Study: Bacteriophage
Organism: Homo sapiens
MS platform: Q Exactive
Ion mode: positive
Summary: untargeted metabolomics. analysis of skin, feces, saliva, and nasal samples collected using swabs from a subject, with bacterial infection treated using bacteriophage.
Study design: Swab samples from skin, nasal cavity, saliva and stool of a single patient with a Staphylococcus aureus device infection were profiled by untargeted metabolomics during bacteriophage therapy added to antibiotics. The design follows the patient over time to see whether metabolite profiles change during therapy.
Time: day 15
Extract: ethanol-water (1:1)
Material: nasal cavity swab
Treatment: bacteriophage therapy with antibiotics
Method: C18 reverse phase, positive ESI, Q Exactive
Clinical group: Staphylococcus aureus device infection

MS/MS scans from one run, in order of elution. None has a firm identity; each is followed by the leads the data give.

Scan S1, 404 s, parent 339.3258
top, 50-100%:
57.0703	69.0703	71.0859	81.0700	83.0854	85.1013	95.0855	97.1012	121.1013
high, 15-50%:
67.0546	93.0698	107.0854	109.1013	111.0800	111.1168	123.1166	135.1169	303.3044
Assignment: Tentatively 8-hydroxydocosanoic acid, CCCCCCCCCCCCCCC(O)CCCCCCC(=O)O or a related isomer (C22H44O3, [M+H-H2O]+). Likely class: Fatty Acyls.
Peaks:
- 303.3044 C22H39+ (loss of 2 H2O)
- 135.1169 C10H15+
- 123.1166 C9H15+
- 121.1013 C9H13+
- 111.1168 C8H15+
- 111.0800 C7H11O+
- 109.1013 C8H13+
- 107.0854 C8H11+
- 97.1012 C7H13+
- 95.0855 C7H11+
- 93.0698 C7H9+
- 85.1013 C6H13+
- 83.0854 C6H11+
- 81.0700 C6H9+
- 71.0859 C5H11+
- 69.0703 C5H9+
- 67.0546 C5H7+
- 57.0703 C4H9+

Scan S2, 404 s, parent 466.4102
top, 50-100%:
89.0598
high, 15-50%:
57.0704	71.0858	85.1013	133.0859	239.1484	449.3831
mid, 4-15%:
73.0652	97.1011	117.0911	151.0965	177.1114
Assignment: Tentatively CCCCCCCCCCCCCCCOCCOCCOCCOCCOCCO or a related isomer (C25H52O6, [M+NH4]+). Likely class: Organooxygen compounds.
Candidates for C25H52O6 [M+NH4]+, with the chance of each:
- CCCCCCCCCCCCCCCOCCOCCOCCOCCOCCO: 55%
- none of these: 45%
Peaks:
- 449.3831 C25H53O6+ (loss of NH3)
- 239.1484 C10H23O6+
- 151.0965 C6H15O4+
- 117.0911 C6H13O2+
- 97.1011 C7H13+
- 85.1013 C6H13+
- 73.0652 C4H9O+
- 71.0858 C5H11+
- 57.0704 C4H9+

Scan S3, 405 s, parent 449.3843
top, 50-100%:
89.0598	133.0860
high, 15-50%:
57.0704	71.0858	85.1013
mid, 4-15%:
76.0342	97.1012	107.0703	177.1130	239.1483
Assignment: Tentatively CCCCCCCCCCCCCCCOCCOCCOCCOCCOCCO or a related isomer (C25H52O6, [M+H]+). Likely class: Organooxygen compounds.
Candidates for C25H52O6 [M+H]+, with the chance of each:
- CCCCCCCCCCCCCCCOCCOCCOCCOCCOCCO: 63%
- none of these: 37%
Peaks:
- 239.1483 C10H23O6+
- 107.0703 C4H11O3+
- 97.1012 C7H13+
- 85.1013 C6H13+
- 71.0858 C5H11+
- 57.0704 C4H9+

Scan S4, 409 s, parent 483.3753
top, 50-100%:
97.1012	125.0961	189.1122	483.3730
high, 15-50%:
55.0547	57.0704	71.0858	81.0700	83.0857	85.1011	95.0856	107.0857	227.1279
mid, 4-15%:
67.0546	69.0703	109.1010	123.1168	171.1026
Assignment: By mass alone: 125.0961 C8H13O+, 123.1168 C9H15+, 109.1010 C8H13+, 107.0857 C8H11+, 97.1012 C7H13+, 95.0856 C7H11+, 85.1011 C6H13+, 83.0857 C6H11+, 81.0700 C6H9+, 71.0858 C5H11+, 69.0703 C5H9+, 67.0546 C5H7+.

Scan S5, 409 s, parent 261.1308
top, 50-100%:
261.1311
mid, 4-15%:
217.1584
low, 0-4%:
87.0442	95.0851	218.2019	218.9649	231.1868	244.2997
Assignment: Ion formula probably C10H22NaO6+. Another ion of the same compound would help confirm this.

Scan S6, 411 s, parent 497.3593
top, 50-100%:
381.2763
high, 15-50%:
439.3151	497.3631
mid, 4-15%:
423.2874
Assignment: Formula candidates: C25H54O7P+ (73% of fragment height).

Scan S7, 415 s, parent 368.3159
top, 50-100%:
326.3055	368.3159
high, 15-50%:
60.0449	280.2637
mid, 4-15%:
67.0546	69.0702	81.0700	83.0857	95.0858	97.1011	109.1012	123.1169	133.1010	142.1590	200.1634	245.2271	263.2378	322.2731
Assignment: Ion formula probably C22H42NO3+.
Peaks:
- 368.3159 C22H42NO3+ (precursor)
- 326.3055 C20H40NO2+ (loss of C2H2O)
- 322.2731 C20H36NO2+ (loss of C2H6O)
- 280.2637 C18H34NO+ (loss of C4H8O2)
- 263.2378 C18H31O+ (loss of C4H11NO2)
- 142.1590 C9H20N+
- 133.1010 C10H13+
- 123.1169 C9H15+
- 109.1012 C8H13+
- 97.1011 C7H13+
- 95.0858 C7H11+
- 83.0857 C6H11+
- 81.0700 C6H9+
- 69.0702 C5H9+
- 67.0546 C5H7+
- 60.0449 C2H6NO+

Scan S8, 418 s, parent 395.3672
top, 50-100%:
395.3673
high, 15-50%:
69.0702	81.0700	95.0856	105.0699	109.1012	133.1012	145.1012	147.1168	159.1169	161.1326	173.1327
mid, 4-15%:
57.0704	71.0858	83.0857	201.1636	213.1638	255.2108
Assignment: Ion C29H47+, likely [M+H-2H2O]+ of C29H50O2; structure open. Likely class: Steroids and steroid derivatives.
Peaks:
- 395.3673 C29H47+ (precursor)
- 255.2108 C19H27+ (loss of C10H20)
- 213.1638 C16H21+ (loss of C13H26)
- 201.1636 C15H21+ (loss of C14H26)
- 173.1327 C13H17+
- 161.1326 C12H17+
- 159.1169 C12H15+
- 147.1168 C11H15+
- 145.1012 C11H13+
- 133.1012 C10H13+
- 109.1012 C8H13+
- 105.0699 C8H9+
- 95.0856 C7H11+
- 83.0857 C6H11+
- 81.0700 C6H9+
- 71.0858 C5H11+
- 69.0702 C5H9+
- 57.0704 C4H9+
